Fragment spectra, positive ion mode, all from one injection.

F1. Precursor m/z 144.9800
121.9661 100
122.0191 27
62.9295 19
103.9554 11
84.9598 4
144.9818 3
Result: Likely inorganic or metal-containing ion. Estimated probability 0.80. Elutes at 301 s.

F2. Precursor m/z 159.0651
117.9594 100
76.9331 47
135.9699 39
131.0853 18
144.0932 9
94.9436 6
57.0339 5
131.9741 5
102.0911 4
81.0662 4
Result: Likely inorganic or metal-containing ion. Estimated probability 0.80. Elutes at 298 s.

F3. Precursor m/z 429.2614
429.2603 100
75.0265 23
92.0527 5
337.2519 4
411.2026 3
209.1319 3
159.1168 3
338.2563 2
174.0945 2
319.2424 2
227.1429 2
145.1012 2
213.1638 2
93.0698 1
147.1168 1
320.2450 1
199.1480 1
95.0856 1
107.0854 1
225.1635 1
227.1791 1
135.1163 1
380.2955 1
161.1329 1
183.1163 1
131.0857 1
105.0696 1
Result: Best ion formula, uncertain: C24H38NaO5+. This ion alone may not settle the call. Elutes at 307 s.

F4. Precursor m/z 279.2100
279.2092 100 C21H27+ precursor
223.1480 56 C17H19+ loss of C4H8
209.1323 19 C16H17+ loss of C5H10
95.0856 17 C7H11+
81.0701 13 C6H9+
109.1012 12 C8H13+
195.1168 12 C15H15+ loss of C6H12
67.0546 11 C5H7+
237.1639 10 C18H21+ loss of C3H6
183.1164 8 C14H15+ loss of C7H12
251.1794 8 C19H23+ loss of C2H4
93.0700 5 C7H9+
224.1523 4
135.1169 4 C10H15+
157.1008 4 C12H13+
107.0854 4 C8H11+
171.1166 4 C13H15+
133.1010 4 C10H13+
79.0542 3 C6H7+
57.0704 3 C4H9+
197.1333 3 C15H17+ loss of C6H10
149.1331 2 C11H17+
127.1110 2
226.1549 2
69.0701 2 C5H9+
119.0855 2 C9H11+
123.1170 2
167.1738 2
Result: Best ion formula, uncertain: C21H27+. This ion alone may not settle the call. Estimated probability 0.79. Elutes at 304 s.

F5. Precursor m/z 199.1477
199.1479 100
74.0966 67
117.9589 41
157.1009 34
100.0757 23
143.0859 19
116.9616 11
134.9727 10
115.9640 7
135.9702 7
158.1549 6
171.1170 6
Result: Ion formula C15H19+; adduct and structure open. This scan alone may not settle the call. Elutes at 315 s.

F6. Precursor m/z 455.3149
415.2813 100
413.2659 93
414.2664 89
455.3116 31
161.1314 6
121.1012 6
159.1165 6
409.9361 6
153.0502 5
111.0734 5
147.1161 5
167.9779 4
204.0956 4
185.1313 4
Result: Best ion formula, uncertain: C29H43O4+. This scan alone may not settle the call. Elutes at 313 s.

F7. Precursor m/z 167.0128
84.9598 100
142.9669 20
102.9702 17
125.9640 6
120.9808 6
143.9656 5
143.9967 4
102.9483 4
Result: Likely inorganic or metal-containing ion. Estimated probability 0.80. Elutes at 298 s.

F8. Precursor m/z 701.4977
333.2420 100 C21H33O3+
315.2315 78 C21H31O2+
297.2209 25 C21H29O+
334.2450 11
255.2110 11 C19H27+
85.0648 11 C5H9O+
147.1165 7 C11H15+
173.1325 4
121.1010 4
287.2374 3
107.0856 3
161.1325 3
273.2219 3
149.1327 3
95.0852 3
253.1968 3
Result: Best ion formula, uncertain: C42H69O8+. Class: Steroids and steroid derivatives. Estimated probability 0.78. Elutes at 304 s.

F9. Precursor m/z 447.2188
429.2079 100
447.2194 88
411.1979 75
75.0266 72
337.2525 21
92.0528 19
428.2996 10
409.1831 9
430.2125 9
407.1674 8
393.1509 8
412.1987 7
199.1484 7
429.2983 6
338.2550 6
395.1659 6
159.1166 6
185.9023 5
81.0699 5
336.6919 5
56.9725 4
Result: Tentative formulas, best first: C25H35O5S+ (59% of fragment height). Neutral losses: H2O to 429.2079, 2 H2O to 411.1979. Low-mass fragments fit 159.1166 C12H15+. Elutes at 308 s.

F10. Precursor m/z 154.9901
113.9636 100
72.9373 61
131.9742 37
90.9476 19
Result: Likely inorganic or metal-containing ion. Estimated probability 0.80. Elutes at 298 s.

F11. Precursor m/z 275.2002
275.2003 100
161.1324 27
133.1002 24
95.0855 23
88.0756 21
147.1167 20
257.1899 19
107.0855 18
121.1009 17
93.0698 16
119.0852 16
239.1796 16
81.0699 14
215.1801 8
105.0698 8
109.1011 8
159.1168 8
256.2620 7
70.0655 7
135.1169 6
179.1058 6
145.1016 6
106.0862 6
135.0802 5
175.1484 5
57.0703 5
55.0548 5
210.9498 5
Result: Neutral losses: H2O to 257.1899, 2 H2O to 239.1796, C2H4O2 to 215.1801. Low-mass fragments fit 161.1324 C12H17+, 159.1168 C12H15+, 147.1167 C11H15+, 145.1016 C11H13+, 135.1169 C10H15+, 135.0802 C9H11O+, 121.1009 C9H13+, 119.0852 C9H11+, 109.1011 C8H13+, 107.0855 C8H11+, 105.0698 C8H9+, 95.0855 C7H11+, 93.0698 C7H9+, 81.0699 C6H9+, 70.0655 C4H8N+, 57.0703 C4H9+, 55.0548 C4H7+. Commonly read as 70.0655 (proline immonium), though other structures fit. Elutes at 313 s.

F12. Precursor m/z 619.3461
202.0837 100 C10H13NNaO2+
315.1672 98
148.0732 26 C7H11NNaO+
327.1678 17 C17H24N2NaO3+
316.1707 9
203.0872 6
184.0730 4
Result: [M+Na]+ of C33H48N4O6, probably Stercobilinogen, CCC1C(=O)NC(Cc2[nH]c(Cc3[nH]c(CC4NC(=O)C(C)C4CC)c(C)c3CCC(=O)O)c(CCC(=O)O)c2C)C1C. Estimated probability 0.77. Elutes at 309 s.
Structure candidates for C33H48N4O6 [M+Na]+, most likely first: Stercobilinogen, CCC1C(=O)NC(Cc2[nH]c(Cc3[nH]c(CC4NC(=O)C(C)C4CC)c(C)c3CCC(=O)O)c(CCC(=O)O)c2C)C1C (77%) | not listed (23%)

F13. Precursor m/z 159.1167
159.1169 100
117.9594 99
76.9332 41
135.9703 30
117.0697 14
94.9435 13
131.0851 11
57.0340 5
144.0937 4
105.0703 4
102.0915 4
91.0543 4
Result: Ion formula C12H15+; adduct and structure open. This scan alone may not settle the call. Some main peaks are unassigned, so the spectrum may be mixed. Elutes at 317 s.

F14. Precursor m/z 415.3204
375.2498 100
119.0855 75 C9H11+
159.1170 62 C12H15+
95.0855 36 C7H11+
397.3104 36 C27H41O2+ loss of H2O
303.2313 27 C20H31O2+
161.1324 25 C12H17+
107.0853 24 C8H11+
133.1010 23 C10H13+
145.1008 21 C11H13+
147.1166 20 C11H15+
131.0850 19 C10H11+
109.1008 16 C8H13+
279.8648 15
Result: Ion formula C27H43O3+; adduct and structure open. Class: Steroids and steroid derivatives. Estimated probability 0.99. Elutes at 318 s.

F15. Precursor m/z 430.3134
75.0265 100 C3H7S+
430.3142 36 C27H44NOS+ precursor
92.0529 29 C3H10NS+
175.1484 20 C13H19+
81.0701 18 C6H9+
321.2588 8 C24H33+
174.0948 8 C8H16NOS+
339.2666 8
149.1327 8 C11H17+
201.1631 8 C15H21+
147.1172 8 C11H15+
161.1322 7 C12H17+
215.1786 7 C16H23+
133.1010 7 C10H13+
373.1841 5
159.1176 5 C12H15+
121.1012 5 C9H13+
205.1195 5
383.9227 5
183.7889 4
268.1688 4 C18H22NO+
Result: Likely formula C27H47NO3S ([M+H-2H2O]+, ion C27H44NOS+). Estimated probability 0.79. Elutes at 318 s.
Structure candidates for C27H47NO3S [M+H-2H2O]+, most likely first: CSCCNC(=O)CCC(C)C1CCC2C3C(O)CC4CC(O)CCC4(C)C3CCC12C (24%) | CSCCNC(=O)CCC(C)C1CCC2C3CC(O)C4CC(O)CCC4(C)C3CCC12C (in silico) (11%) | CSCCNC(=O)CCC(C)C1CCC2C3CCC4CC(O)CCC4(C)C3CC(O)C12C (4%) | not listed (61%)

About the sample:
Species: Rattus norvegicus
Mass spectrometer: Q Exactive
Preparation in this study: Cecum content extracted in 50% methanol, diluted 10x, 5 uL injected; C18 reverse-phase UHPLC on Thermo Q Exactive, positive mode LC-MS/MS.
Sample: extract: 50% MeOH; method: C18 reverse phase, positive mode, Q Exactive; material: cecum; setting: site MI
Data set: CMI - SEED - Cecum Metabolomics
